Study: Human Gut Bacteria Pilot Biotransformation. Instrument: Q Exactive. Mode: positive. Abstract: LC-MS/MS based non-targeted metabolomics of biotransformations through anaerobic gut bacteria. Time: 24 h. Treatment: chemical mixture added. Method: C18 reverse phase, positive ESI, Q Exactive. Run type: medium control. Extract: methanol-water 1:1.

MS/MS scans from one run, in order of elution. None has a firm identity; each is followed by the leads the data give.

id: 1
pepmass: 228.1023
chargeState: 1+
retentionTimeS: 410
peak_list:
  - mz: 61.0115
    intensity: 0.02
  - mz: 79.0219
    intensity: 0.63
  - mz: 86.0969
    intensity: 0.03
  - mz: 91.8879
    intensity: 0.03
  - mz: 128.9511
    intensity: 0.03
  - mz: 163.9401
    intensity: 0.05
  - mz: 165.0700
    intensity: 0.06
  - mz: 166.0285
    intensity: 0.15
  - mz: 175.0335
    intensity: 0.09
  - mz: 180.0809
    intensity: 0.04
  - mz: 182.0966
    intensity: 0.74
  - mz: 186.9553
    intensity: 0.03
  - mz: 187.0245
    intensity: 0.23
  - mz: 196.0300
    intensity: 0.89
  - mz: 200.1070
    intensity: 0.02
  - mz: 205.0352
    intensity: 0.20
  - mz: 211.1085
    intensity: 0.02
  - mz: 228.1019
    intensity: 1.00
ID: Best ion formula, uncertain: C14H14NO2+. This spectrum alone may not be enough to confirm it. Much of the strong signal is not assigned to this ion.

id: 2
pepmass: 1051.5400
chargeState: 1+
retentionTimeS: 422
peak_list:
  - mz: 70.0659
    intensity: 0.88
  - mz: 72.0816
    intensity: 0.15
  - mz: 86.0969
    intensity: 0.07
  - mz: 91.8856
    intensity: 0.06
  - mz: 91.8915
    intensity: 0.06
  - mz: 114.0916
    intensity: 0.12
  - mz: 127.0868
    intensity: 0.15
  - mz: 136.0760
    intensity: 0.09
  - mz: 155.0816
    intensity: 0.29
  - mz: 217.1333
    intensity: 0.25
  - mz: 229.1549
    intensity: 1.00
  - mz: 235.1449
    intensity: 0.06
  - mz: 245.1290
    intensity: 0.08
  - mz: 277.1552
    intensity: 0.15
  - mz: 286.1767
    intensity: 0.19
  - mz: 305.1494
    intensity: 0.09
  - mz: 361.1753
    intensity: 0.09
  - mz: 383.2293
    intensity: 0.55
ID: By mass alone: 155.0816 C7H11N2O2+, 136.0760 C8H10NO+, 127.0868 C6H11N2O+, 114.0916 C6H12NO+, 86.0969 C5H12N+.

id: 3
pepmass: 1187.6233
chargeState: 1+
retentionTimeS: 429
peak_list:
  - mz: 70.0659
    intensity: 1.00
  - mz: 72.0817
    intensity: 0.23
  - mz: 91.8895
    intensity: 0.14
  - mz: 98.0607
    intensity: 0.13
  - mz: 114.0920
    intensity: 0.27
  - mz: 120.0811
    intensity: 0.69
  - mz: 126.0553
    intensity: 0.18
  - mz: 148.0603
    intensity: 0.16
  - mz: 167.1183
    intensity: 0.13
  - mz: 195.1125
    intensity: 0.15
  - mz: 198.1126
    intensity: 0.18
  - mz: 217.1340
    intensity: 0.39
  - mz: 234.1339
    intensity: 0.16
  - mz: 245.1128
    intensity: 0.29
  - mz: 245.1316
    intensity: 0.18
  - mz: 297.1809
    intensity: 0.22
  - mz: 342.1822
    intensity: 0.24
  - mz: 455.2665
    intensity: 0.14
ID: By mass alone: 167.1183 C9H15N2O+, 126.0553 C6H8NO2+, 120.0811 C8H10N+, 114.0920 C6H12NO+, 98.0607 C5H8NO+. Commonly read as 120.0811 (phenylalanine immonium), though other structures fit.

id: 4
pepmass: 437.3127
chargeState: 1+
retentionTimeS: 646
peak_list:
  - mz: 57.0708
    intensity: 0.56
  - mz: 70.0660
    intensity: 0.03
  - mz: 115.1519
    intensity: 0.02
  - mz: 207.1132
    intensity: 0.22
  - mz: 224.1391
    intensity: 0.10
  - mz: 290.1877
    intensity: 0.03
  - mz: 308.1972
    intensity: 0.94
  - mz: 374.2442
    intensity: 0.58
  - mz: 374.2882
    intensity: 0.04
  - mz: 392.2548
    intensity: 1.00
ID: Formula candidates: C23H41N4O4+ 0.67. Top candidate: [M+H]+ of C23H40N4O4. Assuming C23H41N4O4+: fragment formulas: 392.2548 C21H34N3O4+, 374.2442 C21H32N3O3+, 308.1972 C16H26N3O3+, 224.1391 C11H18N3O2+, 207.1132 C11H15N2O2+, 57.0708 C4H9+. Losses from the precursor: C2H7N to 392.2548.

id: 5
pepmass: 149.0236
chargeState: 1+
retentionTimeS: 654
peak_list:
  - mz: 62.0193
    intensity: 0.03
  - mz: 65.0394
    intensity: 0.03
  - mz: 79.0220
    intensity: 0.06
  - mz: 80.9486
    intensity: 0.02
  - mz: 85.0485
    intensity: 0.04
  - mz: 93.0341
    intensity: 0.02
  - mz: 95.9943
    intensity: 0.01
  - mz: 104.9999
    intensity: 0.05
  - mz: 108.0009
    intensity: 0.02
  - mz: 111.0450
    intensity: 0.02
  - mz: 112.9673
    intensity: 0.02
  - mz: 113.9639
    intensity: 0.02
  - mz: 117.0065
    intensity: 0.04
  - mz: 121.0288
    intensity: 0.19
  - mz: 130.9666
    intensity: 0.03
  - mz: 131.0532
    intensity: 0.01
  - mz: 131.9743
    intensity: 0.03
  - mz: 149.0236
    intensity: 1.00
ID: Composition C8H5O3+; not identified further.

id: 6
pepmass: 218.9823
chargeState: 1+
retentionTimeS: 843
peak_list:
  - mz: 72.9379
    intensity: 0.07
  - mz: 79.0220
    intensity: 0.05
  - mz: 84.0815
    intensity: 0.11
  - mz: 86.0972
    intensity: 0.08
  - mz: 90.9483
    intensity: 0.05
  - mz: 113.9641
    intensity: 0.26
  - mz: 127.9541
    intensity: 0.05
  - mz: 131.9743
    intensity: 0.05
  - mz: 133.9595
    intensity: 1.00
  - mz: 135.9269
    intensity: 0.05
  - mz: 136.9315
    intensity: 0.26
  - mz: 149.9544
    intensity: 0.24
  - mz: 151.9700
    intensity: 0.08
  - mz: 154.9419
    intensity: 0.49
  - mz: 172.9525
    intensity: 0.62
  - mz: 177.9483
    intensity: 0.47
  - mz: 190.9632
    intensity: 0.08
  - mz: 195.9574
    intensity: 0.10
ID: Likely inorganic or metal-containing ion. Confidence 0.80.

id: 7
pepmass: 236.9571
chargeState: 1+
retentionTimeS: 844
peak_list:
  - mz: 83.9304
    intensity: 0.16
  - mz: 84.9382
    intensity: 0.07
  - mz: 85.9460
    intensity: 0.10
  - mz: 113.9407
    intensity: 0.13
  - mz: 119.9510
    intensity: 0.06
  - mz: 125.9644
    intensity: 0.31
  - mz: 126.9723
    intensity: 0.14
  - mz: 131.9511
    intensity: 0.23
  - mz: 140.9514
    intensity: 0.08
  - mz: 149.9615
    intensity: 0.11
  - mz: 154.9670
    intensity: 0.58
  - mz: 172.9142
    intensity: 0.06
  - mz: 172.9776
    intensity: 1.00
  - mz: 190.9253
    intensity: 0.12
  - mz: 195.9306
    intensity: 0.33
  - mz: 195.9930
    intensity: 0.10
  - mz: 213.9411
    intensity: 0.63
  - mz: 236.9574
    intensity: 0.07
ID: Likely inorganic or metal-containing ion. Confidence 0.80.

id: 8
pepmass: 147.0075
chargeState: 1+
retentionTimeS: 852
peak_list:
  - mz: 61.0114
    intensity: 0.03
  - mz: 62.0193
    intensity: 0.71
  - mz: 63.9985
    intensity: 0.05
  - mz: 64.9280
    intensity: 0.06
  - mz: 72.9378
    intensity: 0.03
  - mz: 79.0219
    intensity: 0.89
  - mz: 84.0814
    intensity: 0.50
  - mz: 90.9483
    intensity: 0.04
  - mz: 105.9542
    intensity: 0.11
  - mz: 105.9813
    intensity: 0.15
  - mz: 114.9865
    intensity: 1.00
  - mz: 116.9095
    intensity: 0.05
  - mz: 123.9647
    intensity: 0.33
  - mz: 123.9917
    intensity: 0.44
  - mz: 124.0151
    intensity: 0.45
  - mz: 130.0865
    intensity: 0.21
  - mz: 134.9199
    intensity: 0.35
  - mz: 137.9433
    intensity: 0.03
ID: No confident match or formula.

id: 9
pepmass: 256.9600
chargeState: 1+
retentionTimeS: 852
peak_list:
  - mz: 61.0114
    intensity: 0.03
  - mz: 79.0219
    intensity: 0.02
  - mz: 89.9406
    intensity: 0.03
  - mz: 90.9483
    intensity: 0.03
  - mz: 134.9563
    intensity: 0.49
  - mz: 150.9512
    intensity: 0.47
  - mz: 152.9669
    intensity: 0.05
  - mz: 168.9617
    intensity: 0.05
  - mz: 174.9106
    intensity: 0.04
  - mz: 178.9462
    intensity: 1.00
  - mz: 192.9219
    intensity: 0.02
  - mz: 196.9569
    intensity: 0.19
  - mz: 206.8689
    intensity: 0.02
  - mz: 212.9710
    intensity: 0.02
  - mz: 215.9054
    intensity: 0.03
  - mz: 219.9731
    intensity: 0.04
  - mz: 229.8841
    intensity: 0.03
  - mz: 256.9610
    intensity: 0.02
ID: Likely inorganic or metal-containing ion. Confidence 0.80.

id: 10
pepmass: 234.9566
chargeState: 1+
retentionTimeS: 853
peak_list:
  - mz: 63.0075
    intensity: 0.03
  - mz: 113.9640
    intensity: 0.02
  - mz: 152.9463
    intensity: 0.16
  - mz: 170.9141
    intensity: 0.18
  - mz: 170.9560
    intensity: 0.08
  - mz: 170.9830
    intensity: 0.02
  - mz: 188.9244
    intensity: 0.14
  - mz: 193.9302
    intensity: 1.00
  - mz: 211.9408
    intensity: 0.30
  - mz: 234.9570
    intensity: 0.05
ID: Likely inorganic or metal-containing ion. Confidence 0.80.

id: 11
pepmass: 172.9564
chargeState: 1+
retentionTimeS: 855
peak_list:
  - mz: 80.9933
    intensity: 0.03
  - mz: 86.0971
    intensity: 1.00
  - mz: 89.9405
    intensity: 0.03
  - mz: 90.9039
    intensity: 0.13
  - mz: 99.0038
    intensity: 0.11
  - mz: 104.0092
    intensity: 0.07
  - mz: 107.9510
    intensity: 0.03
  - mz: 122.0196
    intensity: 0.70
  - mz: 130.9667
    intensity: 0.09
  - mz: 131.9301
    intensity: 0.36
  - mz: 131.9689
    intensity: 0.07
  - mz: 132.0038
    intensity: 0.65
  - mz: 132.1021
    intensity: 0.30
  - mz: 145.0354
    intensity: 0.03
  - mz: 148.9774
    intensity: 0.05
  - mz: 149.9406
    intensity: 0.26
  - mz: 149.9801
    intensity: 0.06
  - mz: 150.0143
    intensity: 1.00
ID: No annotation.
